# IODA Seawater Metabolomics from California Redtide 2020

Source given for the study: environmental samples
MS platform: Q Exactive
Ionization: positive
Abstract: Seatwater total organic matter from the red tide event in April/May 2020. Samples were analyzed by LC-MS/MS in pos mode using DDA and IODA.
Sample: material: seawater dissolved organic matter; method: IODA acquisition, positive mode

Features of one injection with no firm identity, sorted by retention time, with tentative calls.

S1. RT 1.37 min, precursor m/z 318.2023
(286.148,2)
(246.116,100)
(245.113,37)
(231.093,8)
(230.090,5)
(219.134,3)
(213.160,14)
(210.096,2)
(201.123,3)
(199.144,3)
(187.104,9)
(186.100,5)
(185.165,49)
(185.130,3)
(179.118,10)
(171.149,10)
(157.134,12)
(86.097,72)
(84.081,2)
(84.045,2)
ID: C14H28N3O5+; most likely C14H27N3O5 as [M+H]+. No structure assigned.
Peak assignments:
  86.097 C5H12N+
  157.134 C8H17N2O+
  171.149 C9H19N2O+
  185.165 C10H21N2O+
  213.160 C11H21N2O2+
  245.113 C10H17N2O5+ (C4H11N lost)

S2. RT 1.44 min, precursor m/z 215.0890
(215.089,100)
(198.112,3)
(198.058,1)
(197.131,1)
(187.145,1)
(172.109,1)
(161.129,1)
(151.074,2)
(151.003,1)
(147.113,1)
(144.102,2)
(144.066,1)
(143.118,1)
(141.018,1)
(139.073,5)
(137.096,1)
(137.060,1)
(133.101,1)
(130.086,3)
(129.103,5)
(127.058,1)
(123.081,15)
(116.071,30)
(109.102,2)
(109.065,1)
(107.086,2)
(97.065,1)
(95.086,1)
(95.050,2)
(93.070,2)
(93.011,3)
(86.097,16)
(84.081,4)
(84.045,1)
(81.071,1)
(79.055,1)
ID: Unassigned.

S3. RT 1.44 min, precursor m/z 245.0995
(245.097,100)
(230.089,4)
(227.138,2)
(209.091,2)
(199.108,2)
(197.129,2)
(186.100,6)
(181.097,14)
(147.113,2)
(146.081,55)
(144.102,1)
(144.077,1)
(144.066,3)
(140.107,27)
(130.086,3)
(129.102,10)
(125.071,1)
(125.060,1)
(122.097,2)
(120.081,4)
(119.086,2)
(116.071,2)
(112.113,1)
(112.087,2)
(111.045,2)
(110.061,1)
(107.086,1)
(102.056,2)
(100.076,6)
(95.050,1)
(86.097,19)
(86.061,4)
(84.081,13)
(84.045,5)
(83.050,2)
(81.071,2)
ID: By mass alone: 140.107 C8H14NO+, 129.102 C6H13N2O+, 120.081 C8H10N+.

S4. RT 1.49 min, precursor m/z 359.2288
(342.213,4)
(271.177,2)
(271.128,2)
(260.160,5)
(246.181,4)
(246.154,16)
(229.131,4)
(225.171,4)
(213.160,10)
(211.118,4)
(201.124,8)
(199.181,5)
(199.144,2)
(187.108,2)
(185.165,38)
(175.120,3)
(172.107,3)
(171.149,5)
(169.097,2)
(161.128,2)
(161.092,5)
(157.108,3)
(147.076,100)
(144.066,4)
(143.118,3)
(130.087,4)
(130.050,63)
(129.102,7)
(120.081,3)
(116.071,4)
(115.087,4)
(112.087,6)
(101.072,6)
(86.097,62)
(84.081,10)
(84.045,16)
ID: By mass alone: 171.149 C9H19N2O+, 147.076 C5H11N2O3+, 130.050 C5H8NO3+, 129.102 C6H13N2O+, 112.087 C5H10N3+.

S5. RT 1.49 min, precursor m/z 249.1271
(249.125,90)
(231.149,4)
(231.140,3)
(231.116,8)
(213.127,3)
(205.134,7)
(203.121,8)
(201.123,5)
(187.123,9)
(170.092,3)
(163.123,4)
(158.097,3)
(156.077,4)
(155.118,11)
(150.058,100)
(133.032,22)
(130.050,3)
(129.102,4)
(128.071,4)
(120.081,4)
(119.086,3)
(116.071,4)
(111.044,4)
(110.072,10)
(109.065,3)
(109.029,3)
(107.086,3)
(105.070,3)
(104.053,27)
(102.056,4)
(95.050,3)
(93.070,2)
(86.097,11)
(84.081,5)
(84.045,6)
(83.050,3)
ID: Formula candidates: C10H21N2O3S+ (score 0.49, explains 58%). By mass alone: 155.118 C8H15N2O+, 84.081 C5H10N+.

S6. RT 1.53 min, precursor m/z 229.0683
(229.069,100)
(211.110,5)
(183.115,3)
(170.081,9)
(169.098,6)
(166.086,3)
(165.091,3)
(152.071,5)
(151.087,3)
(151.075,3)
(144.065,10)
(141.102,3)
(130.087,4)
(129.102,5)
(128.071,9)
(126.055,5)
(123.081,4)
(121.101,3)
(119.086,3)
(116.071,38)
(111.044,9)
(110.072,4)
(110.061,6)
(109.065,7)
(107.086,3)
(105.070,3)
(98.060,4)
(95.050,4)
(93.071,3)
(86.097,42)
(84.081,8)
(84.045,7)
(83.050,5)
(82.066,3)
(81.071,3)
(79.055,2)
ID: By mass alone: 152.071 C8H10NO2+, 126.055 C6H8NO2+, 110.072 C5H8N3+, 110.061 C6H8NO+, 105.070 C8H9+, 98.060 C5H8NO+, 82.066 C5H8N+.

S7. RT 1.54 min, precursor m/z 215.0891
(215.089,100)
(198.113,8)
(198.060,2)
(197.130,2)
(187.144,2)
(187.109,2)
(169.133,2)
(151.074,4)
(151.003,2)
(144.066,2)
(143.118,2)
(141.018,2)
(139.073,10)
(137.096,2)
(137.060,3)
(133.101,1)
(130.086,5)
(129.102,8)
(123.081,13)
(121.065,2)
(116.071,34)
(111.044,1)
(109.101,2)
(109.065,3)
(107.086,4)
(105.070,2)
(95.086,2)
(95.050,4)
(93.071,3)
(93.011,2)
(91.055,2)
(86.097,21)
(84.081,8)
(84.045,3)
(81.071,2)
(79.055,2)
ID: Mass differences fit CH2O2 + H2O to 151.074. By mass alone: 144.066 C6H10NO3+.

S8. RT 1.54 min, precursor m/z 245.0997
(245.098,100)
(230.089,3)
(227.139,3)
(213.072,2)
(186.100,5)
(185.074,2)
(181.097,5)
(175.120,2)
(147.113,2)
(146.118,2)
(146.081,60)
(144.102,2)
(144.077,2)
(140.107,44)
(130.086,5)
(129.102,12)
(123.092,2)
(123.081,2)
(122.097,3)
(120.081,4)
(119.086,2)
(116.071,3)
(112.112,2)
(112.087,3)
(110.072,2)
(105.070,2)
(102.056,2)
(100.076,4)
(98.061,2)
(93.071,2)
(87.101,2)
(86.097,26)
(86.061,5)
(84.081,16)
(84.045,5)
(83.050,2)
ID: By mass alone: 140.107 C8H14NO+, 129.102 C6H13N2O+, 120.081 C8H10N+, 100.076 C5H10NO+.
